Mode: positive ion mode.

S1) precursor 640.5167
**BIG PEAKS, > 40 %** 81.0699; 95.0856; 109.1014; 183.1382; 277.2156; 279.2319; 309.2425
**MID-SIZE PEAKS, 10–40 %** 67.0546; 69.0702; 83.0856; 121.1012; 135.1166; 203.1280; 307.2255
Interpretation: Ion formula probably C37H70NO7+. This spectrum alone may not be enough to confirm it. RT = 350 s

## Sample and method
Source given for the study: environmental samples
Acquired on: Q Exactive
Preparation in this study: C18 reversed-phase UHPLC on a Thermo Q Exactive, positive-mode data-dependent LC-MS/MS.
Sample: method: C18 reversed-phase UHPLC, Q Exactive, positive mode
Project: EMP 500 Metabolomics
